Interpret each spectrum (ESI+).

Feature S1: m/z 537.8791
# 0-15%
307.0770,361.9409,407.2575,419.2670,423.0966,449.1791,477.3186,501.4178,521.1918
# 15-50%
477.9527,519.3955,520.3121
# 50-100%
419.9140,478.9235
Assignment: Reads as inorganic or metal-containing ion. A better scan would help confirm this. Retention time: 500 s.

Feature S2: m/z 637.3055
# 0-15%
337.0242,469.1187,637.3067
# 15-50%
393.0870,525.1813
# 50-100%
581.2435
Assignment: Ion formula probably C33H51O8P2+. This ion alone may not settle the call. Retention time: 474 s.
Peaks: 337.0242 C11H15O8P2+ | 393.0870 C15H23O8P2+ | 469.1187 C21H27O8P2+ | 525.1813 C25H35O8P2+ | 581.2435 C29H43O8P2+ (C4H8 lost) | 637.3067 C33H51O8P2+ precursor

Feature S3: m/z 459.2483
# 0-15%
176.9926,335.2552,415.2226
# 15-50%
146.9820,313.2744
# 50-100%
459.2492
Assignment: [M+Na]+ of C21H41O7P; a weak lead is C=COP(=O)(O)OCC(O)COC(=O)CCCCCCCCCCCCCCC or something close to it. Class: Glycerophospholipids. Retention time: 453 s.
Chance of each structure for C21H41O7P [M+Na]+: C=COP(=O)(O)OCC(O)COC(=O)CCCCCCCCCCCCCCC (0.25) | CCCCCCCCCCCCCCCC(=O)OCC(O)COP1(=O)OCCO1 (in silico) (0.10) | not listed (0.65)
Peaks: 146.9820 C2H5NaO4P+ | 313.2744 C19H37O3+ | 415.2226 C19H37NaO6P+ (C2H4O lost) | 459.2492 C21H41NaO7P+ precursor

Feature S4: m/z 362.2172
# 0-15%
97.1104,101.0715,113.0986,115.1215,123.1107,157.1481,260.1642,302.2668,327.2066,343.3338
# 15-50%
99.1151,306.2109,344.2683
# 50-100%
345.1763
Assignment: Ion formula probably C17H32NO7+. A better scan would help confirm this. Retention time: 441 s.

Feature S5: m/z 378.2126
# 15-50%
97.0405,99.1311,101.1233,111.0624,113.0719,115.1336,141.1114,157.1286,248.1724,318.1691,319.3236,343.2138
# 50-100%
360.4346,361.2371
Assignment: Ion formula probably C17H32NO8+. A better scan would help confirm this. Retention time: 522 s.

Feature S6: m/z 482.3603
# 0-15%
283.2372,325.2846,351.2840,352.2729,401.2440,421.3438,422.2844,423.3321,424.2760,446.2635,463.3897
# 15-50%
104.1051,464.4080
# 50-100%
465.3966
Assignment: Composition C24H53NO6P+; not identified further. A better scan would help confirm this. Retention time: 505 s.

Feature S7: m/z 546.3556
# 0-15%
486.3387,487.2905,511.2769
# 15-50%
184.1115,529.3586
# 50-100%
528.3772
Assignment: Ion formula probably C28H53NO7P+. A better scan would help confirm this. Some main peaks are unassigned, so the spectrum may be mixed. Retention time: 446 s.

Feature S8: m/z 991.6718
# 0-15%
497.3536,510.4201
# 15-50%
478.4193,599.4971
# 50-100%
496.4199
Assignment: Composition C48H101N2O14P2+; not identified further. A better scan would help confirm this. Retention time: 452 s.
Peaks: 510.4201 C27H62NO3P2+

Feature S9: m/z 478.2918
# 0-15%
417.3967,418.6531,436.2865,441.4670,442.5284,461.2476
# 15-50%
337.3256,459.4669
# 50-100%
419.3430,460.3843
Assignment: Composition C23H45NO7P+; not identified further. A better scan would help confirm this. Retention time: 433 s.

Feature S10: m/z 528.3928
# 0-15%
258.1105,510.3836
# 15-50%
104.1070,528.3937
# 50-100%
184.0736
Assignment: Ranked ion formulas (unconfirmed): C28H55N3O4P+, score 0.14. Losses from the precursor: H2O to 510.3836. Low-mass fragments fit 104.1070 C5H14NO+. Commonly read as 104.1070 (choline), though other structures fit. Retention time: 464 s.

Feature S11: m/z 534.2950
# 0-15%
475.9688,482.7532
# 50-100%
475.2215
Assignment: Probably LPC 16:0, C24H50NO7P, as [M+K]+. A better scan would help confirm this. Retention time: 459 s.
Peaks: 475.2215 C21H41KO7P+ (C3H9N lost)

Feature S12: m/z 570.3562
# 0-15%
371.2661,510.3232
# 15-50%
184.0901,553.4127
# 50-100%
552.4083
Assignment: Ion formula probably C30H53NO7P+. A better scan would help confirm this. Some main peaks are unassigned, so the spectrum may be mixed. Retention time: 439 s.

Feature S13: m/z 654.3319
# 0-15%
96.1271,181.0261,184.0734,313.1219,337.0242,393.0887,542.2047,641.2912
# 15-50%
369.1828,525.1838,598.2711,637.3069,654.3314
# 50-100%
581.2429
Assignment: Ion formula probably C33H54NO8P2+. A better scan would help confirm this. Retention time: 475 s.
Peaks: 181.0261 C5H10O5P+ | 184.0734 C5H15NO4P+ | 313.1219 C22H17O2+ | 369.1828 C19H30O5P+ | 581.2429 C29H43O8P2+ (C4H11N lost) | 598.2711 C29H46NO8P2+ (C4H8 lost) | 637.3069 C33H51O8P2+ (NH3 lost) | 654.3314 C33H54NO8P2+ precursor

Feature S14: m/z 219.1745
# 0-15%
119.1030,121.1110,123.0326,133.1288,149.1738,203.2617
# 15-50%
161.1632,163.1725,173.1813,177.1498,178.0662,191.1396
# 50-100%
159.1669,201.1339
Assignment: Ion formula probably C15H23O+. A better scan would help confirm this. Some main peaks are unassigned, so the spectrum may be mixed. Retention time: 507 s.

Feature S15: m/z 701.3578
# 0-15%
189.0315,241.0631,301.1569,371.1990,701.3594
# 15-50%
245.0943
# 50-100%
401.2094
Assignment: Ion formula probably C35H59O10P2+. Retention time: 512 s.
Peaks: 189.0315 C7H10O4P+ | 241.0631 C11H14O4P+ | 245.0943 C11H18O4P+ | 401.2094 C20H34O6P+ | 701.3594 C35H59O10P2+ precursor

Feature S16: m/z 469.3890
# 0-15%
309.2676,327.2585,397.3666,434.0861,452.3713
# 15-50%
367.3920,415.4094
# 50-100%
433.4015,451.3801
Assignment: Ion formula probably C28H53O5+. A better scan would help confirm this. Some main peaks are unassigned, so the spectrum may be mixed. Retention time: 443 s.

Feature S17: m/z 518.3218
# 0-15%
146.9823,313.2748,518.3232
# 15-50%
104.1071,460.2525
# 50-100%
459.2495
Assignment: Probably LPC 16:0, C24H50NO7P, as [M+Na]+. Retention time: 450 s.
Peaks: 104.1071 C5H14NO+ | 146.9823 C2H5NaO4P+ | 313.2748 C19H37O3+ | 459.2495 C21H41NaO7P+ (C3H9N lost) | 518.3232 C24H50NNaO7P+ precursor

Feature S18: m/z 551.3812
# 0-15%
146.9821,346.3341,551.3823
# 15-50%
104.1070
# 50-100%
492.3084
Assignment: Losses from the precursor: C3H9N to 492.3084. Low-mass fragments fit 104.1070 C5H14NO+. Commonly read as 104.1070 (choline), though other structures fit. Retention time: 463 s.

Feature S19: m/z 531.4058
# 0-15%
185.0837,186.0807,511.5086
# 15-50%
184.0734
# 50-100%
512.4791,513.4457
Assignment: Ion formula probably C33H55O5+. A better scan would help confirm this. Some main peaks are unassigned, so the spectrum may be mixed. Retention time: 464 s.

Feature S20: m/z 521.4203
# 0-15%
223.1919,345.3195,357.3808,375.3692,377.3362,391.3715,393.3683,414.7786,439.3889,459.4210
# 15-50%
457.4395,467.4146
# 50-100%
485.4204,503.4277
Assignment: Ion formula probably C32H57O5+. A better scan would help confirm this. Retention time: 439 s.

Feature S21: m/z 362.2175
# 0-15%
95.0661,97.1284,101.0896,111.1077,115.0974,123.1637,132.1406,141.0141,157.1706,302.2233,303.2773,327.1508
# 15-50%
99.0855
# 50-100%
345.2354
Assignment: Composition C17H32NO7+; not identified further. A better scan would help confirm this. Retention time: 516 s.

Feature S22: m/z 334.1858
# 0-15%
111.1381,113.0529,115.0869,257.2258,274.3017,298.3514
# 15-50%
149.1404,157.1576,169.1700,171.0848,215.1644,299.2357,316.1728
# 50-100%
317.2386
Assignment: Low-mass fragments fit 169.1700 C10H21N2+, 149.1404 C5H17N4O+, 115.0869 C5H11N2O+. Retention time: 503 s.

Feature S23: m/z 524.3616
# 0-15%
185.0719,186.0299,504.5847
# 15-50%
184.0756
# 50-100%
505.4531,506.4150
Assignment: Composition C26H53NO7P+; not identified further. What was isolated is the M+2 isotope of that ion. Retention time: 466 s.

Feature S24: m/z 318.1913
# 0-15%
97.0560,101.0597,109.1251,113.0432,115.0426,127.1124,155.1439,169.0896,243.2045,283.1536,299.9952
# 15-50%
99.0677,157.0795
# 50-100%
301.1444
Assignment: Composition C15H28NO6+; not identified further. A better scan would help confirm this. Some main peaks are unassigned, so the spectrum may be mixed. Retention time: 429 s.

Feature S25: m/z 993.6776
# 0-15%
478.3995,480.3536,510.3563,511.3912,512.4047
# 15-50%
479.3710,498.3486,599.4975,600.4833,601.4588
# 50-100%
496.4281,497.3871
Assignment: Ion formula probably C48H101N2O14P2+. What was isolated is the M+2 isotope of that ion. Retention time: 454 s.

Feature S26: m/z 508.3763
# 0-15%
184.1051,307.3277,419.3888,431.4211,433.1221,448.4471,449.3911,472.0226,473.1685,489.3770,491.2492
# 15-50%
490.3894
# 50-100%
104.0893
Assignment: Ion formula probably C26H55NO6P+. Retention time: 509 s.

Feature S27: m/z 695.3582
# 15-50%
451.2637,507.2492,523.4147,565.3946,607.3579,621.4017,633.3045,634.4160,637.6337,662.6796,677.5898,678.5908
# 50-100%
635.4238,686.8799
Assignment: Ion formula probably C35H57N2O8P2+. This ion alone may not settle the call. Retention time: 484 s.

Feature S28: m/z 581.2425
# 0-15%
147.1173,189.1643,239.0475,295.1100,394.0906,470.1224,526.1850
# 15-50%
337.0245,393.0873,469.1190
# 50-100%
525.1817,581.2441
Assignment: Losses from the precursor: C4H8 to 525.1817. Low-mass fragments fit 147.1173 C11H15+. Retention time: 477 s.

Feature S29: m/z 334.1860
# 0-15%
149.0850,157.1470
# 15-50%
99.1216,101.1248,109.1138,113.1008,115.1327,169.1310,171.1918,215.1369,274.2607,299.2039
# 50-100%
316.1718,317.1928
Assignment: Composition C15H28NO7+; not identified further. A better scan would help confirm this. Retention time: 473 s.

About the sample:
Species: Homo sapiens
Acquired on: LTQ Velos ETD
Sample: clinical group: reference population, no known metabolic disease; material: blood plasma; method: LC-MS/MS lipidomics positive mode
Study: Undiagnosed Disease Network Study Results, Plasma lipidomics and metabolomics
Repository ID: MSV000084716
